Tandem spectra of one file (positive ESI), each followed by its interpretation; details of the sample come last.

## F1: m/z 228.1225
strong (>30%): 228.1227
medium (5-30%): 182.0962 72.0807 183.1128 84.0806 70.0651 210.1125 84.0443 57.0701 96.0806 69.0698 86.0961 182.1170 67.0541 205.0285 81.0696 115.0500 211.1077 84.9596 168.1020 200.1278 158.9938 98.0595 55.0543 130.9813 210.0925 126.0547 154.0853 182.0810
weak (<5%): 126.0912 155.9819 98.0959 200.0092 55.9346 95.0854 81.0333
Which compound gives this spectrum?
Ion formula C11H18NO4+; adduct and structure open. Retention time: 28 s.
Peak formulas, by exact mass: 55.0543 C4H7+ | 57.0701 C4H9+ | 67.0541 C5H7+ | 69.0698 C5H9+ | 70.0651 C4H8N+ | 72.0807 C4H10N+ | 81.0333 C5H5O+ | 81.0696 C6H9+ | 84.0443 C4H6NO+ | 84.0806 C5H10N+ | 86.0961 C5H12N+ | 95.0854 C7H11+ | 96.0806 C6H10N+ | 98.0595 C5H8NO+ | 98.0959 C6H12N+ | 126.0547 C6H8NO2+ | 126.0912 C7H12NO+ | 154.0853 C8H12NO2+ | 168.1020 C9H14NO2+ | 182.0810 C9H12NO3+ | 182.1170 C10H16NO2+ | 200.1278 C10H18NO3+ | 210.1125 C11H16NO3+ | 228.1227 precursor

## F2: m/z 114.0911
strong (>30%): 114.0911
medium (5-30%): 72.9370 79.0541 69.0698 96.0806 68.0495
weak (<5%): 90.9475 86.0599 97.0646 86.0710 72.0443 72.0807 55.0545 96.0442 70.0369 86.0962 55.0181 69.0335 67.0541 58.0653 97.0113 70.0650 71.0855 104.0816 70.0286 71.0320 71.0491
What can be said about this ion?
Tentatively Caprolactam, OC1=NCCCCC1 (C6H11NO, [M+H]+). Retention time: 29 s.
Peak formulas, by exact mass: 55.0181 C3H3O+ | 55.0545 C4H7+ | 58.0653 C3H8N+ | 67.0541 C5H7+ | 68.0495 C4H6N+ | 69.0335 C4H5O+ | 69.0698 C5H9+ | 70.0286 C3H4NO+ | 70.0650 C4H8N+ | 71.0491 C4H7O+ | 71.0855 C5H11+ | 72.0443 C3H6NO+ | 72.0807 C4H10N+ | 79.0541 C6H7+ | 86.0599 C4H8NO+ | 86.0962 C5H12N+ | 96.0806 C6H10N+ | 97.0646 C6H9O+ | 114.0911 precursor
Ranked candidates: Caprolactam, OC1=NCCCCC1 as [M+H]+ (0.53) | Aminocaproic acid, NCCCCCC(=O)O as [M+H-H2O]+ (0.04) | none of these (0.43)

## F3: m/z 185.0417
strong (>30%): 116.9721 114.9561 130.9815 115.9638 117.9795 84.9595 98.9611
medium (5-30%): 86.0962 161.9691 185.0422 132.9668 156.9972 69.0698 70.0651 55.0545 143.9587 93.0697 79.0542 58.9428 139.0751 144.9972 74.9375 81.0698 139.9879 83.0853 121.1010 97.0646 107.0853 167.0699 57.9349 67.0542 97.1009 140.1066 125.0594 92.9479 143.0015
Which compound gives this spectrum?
Small ions: 55.0545 C4H7+. No formula scored well. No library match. Retention time: 27 s.

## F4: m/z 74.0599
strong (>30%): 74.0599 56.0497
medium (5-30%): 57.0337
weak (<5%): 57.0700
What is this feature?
Tentatively Aminoacetone, CC(=O)CN (C3H7NO, [M+H]+). Retention time: 27 s.
Peak formulas, by exact mass: 56.0497 C3H6N+ | 57.0337 C3H5O+ | 74.0599 precursor
Ranked candidates for C3H7NO [M+H]+: Aminoacetone, CC(=O)CN (0.52) | none of these (0.48)

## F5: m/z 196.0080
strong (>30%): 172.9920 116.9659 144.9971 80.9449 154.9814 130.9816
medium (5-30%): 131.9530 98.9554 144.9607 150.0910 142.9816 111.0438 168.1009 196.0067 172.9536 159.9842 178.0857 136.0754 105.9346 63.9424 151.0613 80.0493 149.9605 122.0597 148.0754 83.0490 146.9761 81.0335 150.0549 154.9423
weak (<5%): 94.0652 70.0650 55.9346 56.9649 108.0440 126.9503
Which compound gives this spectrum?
Likely inorganic or metal-containing ion. Retention time: 27 s.

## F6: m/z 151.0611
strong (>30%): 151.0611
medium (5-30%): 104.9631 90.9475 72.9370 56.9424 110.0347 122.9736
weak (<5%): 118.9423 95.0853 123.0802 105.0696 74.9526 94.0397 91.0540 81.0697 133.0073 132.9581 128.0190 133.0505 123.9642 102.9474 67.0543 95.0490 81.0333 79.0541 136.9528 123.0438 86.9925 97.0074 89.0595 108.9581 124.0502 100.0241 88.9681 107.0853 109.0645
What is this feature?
Ion formula C6H7N4O+; adduct and structure open. Retention time: 25 s.

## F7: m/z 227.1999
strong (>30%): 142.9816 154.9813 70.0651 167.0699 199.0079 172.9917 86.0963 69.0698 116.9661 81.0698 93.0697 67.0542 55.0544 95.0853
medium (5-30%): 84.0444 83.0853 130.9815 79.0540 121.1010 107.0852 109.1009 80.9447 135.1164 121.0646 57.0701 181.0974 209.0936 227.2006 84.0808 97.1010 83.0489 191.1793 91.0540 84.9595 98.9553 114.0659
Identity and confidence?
Losses from the precursor: 2 H2O to 191.1793. Small ions: 109.1009 C8H13+, 97.1010 C7H13+, 95.0853 C7H11+, 83.0853 C6H11+, 83.0489 C5H7O+, 81.0698 C6H9+, 69.0698 C5H9+, 67.0542 C5H7+, 57.0701 C4H9+, 55.0544 C4H7+. No formula scored well. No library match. Retention time: 27 s.

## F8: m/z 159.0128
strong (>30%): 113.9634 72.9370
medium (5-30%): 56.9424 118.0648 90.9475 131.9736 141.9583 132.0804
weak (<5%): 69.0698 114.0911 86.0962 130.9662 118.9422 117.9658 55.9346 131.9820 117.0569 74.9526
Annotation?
Likely inorganic or metal-containing ion. Retention time: 28 s.

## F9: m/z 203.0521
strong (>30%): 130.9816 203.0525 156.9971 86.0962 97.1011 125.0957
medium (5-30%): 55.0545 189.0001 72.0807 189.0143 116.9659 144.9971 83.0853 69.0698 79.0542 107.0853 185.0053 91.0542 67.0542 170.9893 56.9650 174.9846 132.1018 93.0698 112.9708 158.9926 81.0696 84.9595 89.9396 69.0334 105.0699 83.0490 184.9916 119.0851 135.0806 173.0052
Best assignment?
Small ions: 105.0699 C8H9+, 91.0542 C7H7+, 79.0542 C6H7+. No formula scored well. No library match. Retention time: 26 s.

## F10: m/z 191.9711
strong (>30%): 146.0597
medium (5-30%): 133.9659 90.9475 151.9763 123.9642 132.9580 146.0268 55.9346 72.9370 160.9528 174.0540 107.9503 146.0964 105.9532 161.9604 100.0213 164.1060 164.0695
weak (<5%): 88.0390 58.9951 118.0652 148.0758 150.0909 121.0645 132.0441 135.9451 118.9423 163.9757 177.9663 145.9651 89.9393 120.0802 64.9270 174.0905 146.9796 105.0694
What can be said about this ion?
Likely inorganic or metal-containing ion. Retention time: 28 s.

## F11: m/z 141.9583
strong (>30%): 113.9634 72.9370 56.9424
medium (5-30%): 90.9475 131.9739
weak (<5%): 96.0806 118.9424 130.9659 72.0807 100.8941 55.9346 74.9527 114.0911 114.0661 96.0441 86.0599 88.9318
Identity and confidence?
Likely inorganic or metal-containing ion. Retention time: 29 s.

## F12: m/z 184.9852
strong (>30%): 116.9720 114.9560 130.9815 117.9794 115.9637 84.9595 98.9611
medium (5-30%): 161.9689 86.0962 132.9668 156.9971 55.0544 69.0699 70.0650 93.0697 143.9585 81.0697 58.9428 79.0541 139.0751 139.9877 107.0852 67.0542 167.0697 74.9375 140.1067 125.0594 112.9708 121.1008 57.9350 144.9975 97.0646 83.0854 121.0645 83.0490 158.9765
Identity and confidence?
No formula scored well. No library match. Retention time: 27 s.

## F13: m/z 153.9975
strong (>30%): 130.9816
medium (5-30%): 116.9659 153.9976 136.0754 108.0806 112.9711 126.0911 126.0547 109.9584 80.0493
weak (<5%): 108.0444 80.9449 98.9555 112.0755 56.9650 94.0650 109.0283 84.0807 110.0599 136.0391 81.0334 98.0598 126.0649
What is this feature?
Likely inorganic or metal-containing ion. Retention time: 30 s.

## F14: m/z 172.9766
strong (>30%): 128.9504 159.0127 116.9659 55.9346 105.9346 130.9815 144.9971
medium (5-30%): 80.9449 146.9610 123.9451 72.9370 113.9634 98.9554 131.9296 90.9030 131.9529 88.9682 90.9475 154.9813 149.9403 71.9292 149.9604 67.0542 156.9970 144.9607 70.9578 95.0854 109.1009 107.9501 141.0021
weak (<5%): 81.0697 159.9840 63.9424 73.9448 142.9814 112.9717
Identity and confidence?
Likely inorganic or metal-containing ion. Retention time: 27 s.

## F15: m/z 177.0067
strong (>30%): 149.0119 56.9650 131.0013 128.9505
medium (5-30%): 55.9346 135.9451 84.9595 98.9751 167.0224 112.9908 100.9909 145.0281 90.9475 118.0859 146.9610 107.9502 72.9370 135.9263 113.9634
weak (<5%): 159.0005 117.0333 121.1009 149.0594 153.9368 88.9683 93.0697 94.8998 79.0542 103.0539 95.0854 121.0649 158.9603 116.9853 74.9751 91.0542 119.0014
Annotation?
Likely inorganic or metal-containing ion. Retention time: 29 s.

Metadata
Organism: Mus musculus
MS platform: Q Exactive
Study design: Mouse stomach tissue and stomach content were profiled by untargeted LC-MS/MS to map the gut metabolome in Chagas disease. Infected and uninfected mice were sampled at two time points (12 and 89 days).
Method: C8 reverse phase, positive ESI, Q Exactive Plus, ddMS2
Material: stomach tissue
Data set: Mice GIMap Stomach Positive
